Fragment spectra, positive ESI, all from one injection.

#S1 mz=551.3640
- large (>25%): 301.192 [C18H25N2O2+],426.277 [C25H36N3O3+],427.281,551.360 [C32H47N4O4+ precursor]
- medium (5-25%): 300.185 [C18H24N2O2+•],302.195
- small (<5%): 122.097,126.092,136.112,166.087,180.103,299.176 [C18H23N2O2+],303.174,303.199,425.266,428.283,549.347
Tentative composition C32H47N4O4+. Estimated probability 0.50. Elutes at 3.8 min.

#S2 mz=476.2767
- large (>25%): 121.101 [C9H13+],165.091 [C10H13O2+],313.270
- medium (5-25%): 95.084,107.085,109.102 [C8H13+],120.967,125.098,133.102 [C10H13+],135.115,147.119,164.009 [C2H8NNaO4P+],164.087,165.068,173.129,174.135,176.996,177.084,187.149 [C14H19+],189.164 [C14H21+],191.178,194.999,201.165 [C15H21+],203.104,203.178,205.121,217.195 [C16H25+],231.135,269.230,303.206 [C14H33NaO3P+],314.272,337.288 [C18H42O3P+],423.358,433.234 [C19H39NaO7P+ (C2H5N lost)],473.368,474.366
A weak lead: LPE 16:0, C21H44NO7P, [M+Na]+. Another ion of the same compound would help confirm this. Estimated probability 0.59. Elutes at 6.7 min.

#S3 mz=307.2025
- large (>25%): 122.096 [C8H12N+],182.118 [C10H16NO2+]
- medium (5-25%): 164.107 [C10H14NO+],183.123,247.181 [C15H23N2O+ (C2H4O2 lost)]
- small (<5%): 83.089,105.071,107.074,108.082,109.094,119.087,121.087,123.101,124.103,126.093,136.109,147.072,165.104,180.102 [C10H14NO2+],182.075,184.126,220.134,248.186
Tentative composition C17H27N2O3+. Estimated probability 0.51. Elutes at 3.3 min.

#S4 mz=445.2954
- large (>25%): 181.122 [C11H17O2+],227.144 [C16H19O+],283.169 [C19H23O2+],285.244 [C17H33O3+],301.180 [C19H25O3+],331.229 [C21H31O3+],405.203,409.275 [C27H37O3+ (2 H2O lost)],427.286 [C27H39O4+ (H2O lost)]
- medium (5-25%): 109.066,121.065 [C8H9O+],135.082,145.100 [C11H13+],147.117 [C11H15+],165.092,165.126,173.096 [C12H13O+],175.115,183.119,183.138 [C11H19O2+],185.133 [C14H17+],193.123 [C12H17O2+],197.132 [C15H17+],203.145,213.130,223.151,237.163 [C18H21+],245.154 [C16H21O2+],265.160,295.207 [C21H27O+],311.199 [C21H27O2+],313.218 [C21H29O2+],391.265 [C27H35O2+ (3 H2O lost)],410.278,428.288,445.302
Ion C27H41O5+, likely [M+H]+ of C27H40O5; structure open. Estimated probability 0.89. Elutes at 5.7 min.
Candidates for C27H40O5 [M+H]+, with the chance of each: CC1CCC2(OC1)OC1CC3C4=C(CC(=O)C3(C)C1C2C)C1(C)CC(O)C(O)CC1CC4: 11% | not listed: 89%

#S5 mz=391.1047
- large (>25%): 153.016,223.061 [C11H11O5+]
- medium (5-25%): 136.076,137.061 [C8H9O2+],139.040 [C7H7O3+],144.081,149.022,163.042,165.057,167.068,179.031,179.071 [C10H11O3+],191.072 [C11H11O3+],209.043,219.064,221.079,224.061,247.060 [C13H11O5+],275.053,287.059,303.052 [C15H11O7+ (C4H8O2 lost)],329.171
- small (<5%): 101.066,122.072,123.046,126.026,133.061,154.026,177.051,183.061,196.072,247.933,249.876,257.040,265.109,373.967
Ion C19H19O9+, likely [M+H]+ of C19H18O9; structure open. This scan alone may not settle the call. Estimated probability 0.88. Elutes at 0.7 min.

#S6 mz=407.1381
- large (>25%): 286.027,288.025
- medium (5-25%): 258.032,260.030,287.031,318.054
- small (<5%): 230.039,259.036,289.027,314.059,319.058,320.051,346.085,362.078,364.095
C20H23ClN2O5, seen as [M+H]+; assigned to Amlodipine metabolite M9, CCOC(=O)c1c(COCCN)nc(C)c(C(=O)OC)c1-c1ccccc1Cl. Some main peaks are unassigned, so the spectrum may be mixed. Elutes at 3.1 min.

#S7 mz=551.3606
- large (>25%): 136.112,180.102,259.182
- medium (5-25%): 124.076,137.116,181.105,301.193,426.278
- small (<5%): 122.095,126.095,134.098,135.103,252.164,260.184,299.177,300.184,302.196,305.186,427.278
By mass alone: 136.112 C9H14N+, 124.076 C7H10NO+. Elutes at 5.9 min.

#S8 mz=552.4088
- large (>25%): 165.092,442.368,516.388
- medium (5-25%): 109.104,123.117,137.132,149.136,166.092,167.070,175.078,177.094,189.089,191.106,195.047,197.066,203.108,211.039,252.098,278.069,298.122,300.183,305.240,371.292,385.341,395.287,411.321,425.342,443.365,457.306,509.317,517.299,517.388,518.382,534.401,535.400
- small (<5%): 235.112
Neutral losses: 2 H2O to 516.388. By mass alone: 165.092 C10H13O2+, 137.132 C10H17+, 123.117 C9H15+. Elutes at 6.6 min.

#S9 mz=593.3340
- large (>25%): 343.167 [C19H23N2O4+],344.174,345.181 [C19H25N2O4+],468.250 [C26H34N3O5+],469.256,470.268,593.332 [C33H45N4O6+ precursor]
- medium (5-25%): 166.088,301.156 [C17H21N2O3+],346.183,347.187,466.227,471.270,563.325 [C32H43N4O5+ (CH2O lost)],591.312
- small (<5%): 124.079,126.095,167.098,180.104,181.096,188.075,285.122,285.155,297.125,299.143,299.175 [C18H23N2O2+],303.166,304.182,327.166,410.263,420.236,422.232,438.251,467.247,472.263,591.259
Ion C33H45N4O6+, likely [M+H]+ of C33H44N4O6; structure open. Estimated probability 0.84. Elutes at 2.9 min.
Candidates for C33H44N4O6 [M+H]+, with the chance of each: CCC1=C(C)C(=O)NC1CC1=NC(=Cc2[nH]c(CC3NC(=O)C(CC)C3C)c(C)c2CCC(=O)O)C(CCC(=O)O)=C1C (in silico): 12% | CCC=C(C)C(Cc1[nH]c(C=C2N=C(CC3NC(=O)C(C)=C3CC)C(C)=C2CCC(=O)O)c(CCC(=O)O)c1C)NC=O: 4% | not listed: 84%

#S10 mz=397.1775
- large (>25%): 133.969,190.086 [C11H12NO2+],351.170 [C21H23N2O3+ (CH2O2 lost)],352.174
- medium (5-25%): 91.054 [C7H7+],110.073,113.964,115.961,118.064,124.041,130.064,131.973,144.086,151.978,164.072,172.114,180.098,191.091,192.091,204.976,226.009,229.915,236.114,247.929,248.097,266.104 [C13H16NO5+],270.081,273.128 [C20H17O+],288.955,309.949,331.955,338.011,350.145,371.983,373.968,397.177 [C22H25N2O5+ precursor]
Tentatively Benazeprilat, O=C(O)CN1C(=O)C(NC(CCc2ccccc2)C(=O)O)CCc2ccccc21 or a related isomer (C22H24N2O5, [M+H]+). Estimated probability 0.65. Elutes at 1.7 min.
Candidates for C22H24N2O5 [M+H]+, with the chance of each: Benazeprilat, O=C(O)CN1C(=O)C(NC(CCc2ccccc2)C(=O)O)CCc2ccccc21: 65% | CC1(NC(CCc2ccccc2)C(=O)O)Cc2ccccc2N(CC(=O)O)C1=O: 10% | CC(C(=O)O)N1C(=O)C(NC(CCc2ccccc2)C(=O)O)Cc2ccccc21: 4% | not listed: 21%

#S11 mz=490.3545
- large (>25%): 472.344 [C29H46NO4+ (H2O lost)]
- medium (5-25%): 112.077,128.072,187.147,217.142,250.125,473.339
- small (<5%): 86.100,99.069,100.073,119.085 [C9H11+],133.073,140.056 [C3H10NO5+],146.098 [C10H12N+],156.100,164.079,172.049,174.143,182.163,187.124,203.058,216.028,221.192,227.062,243.172,262.065,267.083,287.102,316.237,332.214,333.242 [C21H33O3+],345.147,355.255,411.130,431.270,474.357
Tentative composition C29H48NO5+. Estimated probability 0.79. Elutes at 3.2 min.

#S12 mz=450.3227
- large (>25%): 147.119,158.082 [C7H12NO3+],161.133 [C12H17+],175.151,177.128 [C12H17O+],201.164 [C15H21+],215.181 [C16H23+],321.261,339.268 [C24H35O+],414.303 [C26H40NO3+ (2 H2O lost)],415.309
- medium (5-25%): 107.087,109.100,119.087,121.101 [C9H13+],135.120,137.060 [C8H9O2+],145.101 [C11H13+],149.133 [C11H17+],159.119,163.111 [C11H15O+],187.146,189.125,189.166,191.148,197.134 [C15H17+],211.149 [C16H19+],212.128 [C11H18NO3+],213.164 [C16H21+],225.162,229.158 [C16H21O+],229.196 [C17H25+],243.208,254.206,322.255,340.271
Tentatively Glycoursodeoxycholic acid, CC(CCC(=O)NCC(=O)O)C1CCC2C3C(O)CC4CC(O)CCC4(C)C3CCC12C (C26H43NO5, [M+H]+). Class: Steroids and steroid derivatives. Estimated probability 0.67. Elutes at 4.8 min.
Candidates for C26H43NO5 [M+H]+, with the chance of each: Glycoursodeoxycholic acid, CC(CCC(=O)NCC(=O)O)C1CCC2C3C(O)CC4CC(O)CCC4(C)C3CCC12C: 67% | glycodeoxycholic acid, CC(CCC(=O)NCC(=O)O)C1CCC2C3CCC4CC(O)CCC4(C)C3CC(O)C12C: 3% | not listed: 30%

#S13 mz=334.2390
- large (>25%): 123.045 [C7H7O2+],334.239 [C20H32NO3+ precursor]
- medium (5-25%): 86.098 [C5H12N+],112.078
- small (<5%): 88.038,107.055,118.069,119.074,124.028,124.043,128.061,137.058,159.060,162.121,163.074,173.132 [C13H17+],179.115,193.043,196.064,196.115,210.183,213.091,213.118,224.203,231.134,265.113,286.104,296.170,306.248
The ion is C20H32NO3+. This scan alone may not settle the call. Estimated probability 0.93. Elutes at 5.5 min.

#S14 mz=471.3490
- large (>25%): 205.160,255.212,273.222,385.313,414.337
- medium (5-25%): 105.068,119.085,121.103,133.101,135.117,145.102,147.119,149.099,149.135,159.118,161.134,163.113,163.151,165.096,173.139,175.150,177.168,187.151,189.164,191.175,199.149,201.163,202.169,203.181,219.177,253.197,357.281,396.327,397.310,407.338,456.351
By mass alone: 163.113 C11H15O+, 145.102 C11H13+, 135.117 C10H15+, 133.101 C10H13+, 119.085 C9H11+. Elutes at 4.5 min.

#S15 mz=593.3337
- large (>25%): 343.167 [C19H23N2O4+],344.173 [C19H24N2O4+•],345.181 [C19H25N2O4+],468.250 [C26H34N3O5+],593.333 [C33H45N4O6+ precursor]
- medium (5-25%): 126.092 [C7H12NO+],166.088,180.104,346.186,466.233 [C26H32N3O5+],467.235,469.256,470.268,471.275,591.321
- small (<5%): 136.077,164.072,252.152,253.174,254.170,271.146 [C16H19N2O2+],283.157,285.160,301.160,316.130,358.142,421.231,422.249,423.246,437.130,438.221,438.250,468.164,503.338,533.183,563.317
Ion C33H45N4O6+, likely [M+H]+ of C33H44N4O6; structure open. Class: Tetrapyrroles and derivatives. Estimated probability 0.86. Elutes at 2.9 min.
Candidates for C33H44N4O6 [M+H]+, with the chance of each: CCC1=C(C)C(=O)NC1CC1=NC(=Cc2[nH]c(CC3NC(=O)C(CC)C3C)c(C)c2CCC(=O)O)C(CCC(=O)O)=C1C (in silico): 12% | CCC=C(C)C(Cc1[nH]c(C=C2N=C(CC3NC(=O)C(C)=C3CC)C(C)=C2CCC(=O)O)c(CCC(=O)O)c1C)NC=O: 4% | not listed: 84%

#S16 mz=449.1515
- large (>25%): 286.026 [C15H9ClNO3+],288.024
- medium (5-25%): 258.034,287.033 [C12H12ClO6+],289.030,318.053 [C16H13ClNO4+]
- small (<5%): 86.059,119.086 [C9H11+],133.102,143.090,145.104,147.120,157.103,159.118,175.143,187.150,195.116,199.092,223.149,230.040,251.183,253.197,256.216,259.032,260.033,269.193,271.216,286.193,287.990,297.218,320.048 [C19H11ClNO2+],346.078,348.078,393.281,413.306,447.368
Ion C22H26ClN2O6+, likely [M+H]+ of C22H25ClN2O6; structure open. This scan alone may not settle the call. Estimated probability 0.71. Elutes at 4.3 min.
Candidates for C22H25ClN2O6 [M+H]+, with the chance of each: COC(=O)c1c(C)nc(CO)c(C(=O)NC(CC(C)C)C(=O)O)c1-c1ccccc1Cl (in silico): 8% | CCOC(=O)c1c(COCCNC(C)=O)nc(C)c(C(=O)OC)c1-c1ccccc1Cl (in silico): 5% | not listed: 87%

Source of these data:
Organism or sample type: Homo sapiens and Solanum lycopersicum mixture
MS platform: maXis
Preparation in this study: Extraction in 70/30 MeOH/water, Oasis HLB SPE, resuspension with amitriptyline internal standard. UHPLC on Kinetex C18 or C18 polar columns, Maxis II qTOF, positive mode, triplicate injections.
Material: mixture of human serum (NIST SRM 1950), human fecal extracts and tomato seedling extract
Serum percent: 0
Extract: 70/30 methanol/water, SPE Oasis HLB
Data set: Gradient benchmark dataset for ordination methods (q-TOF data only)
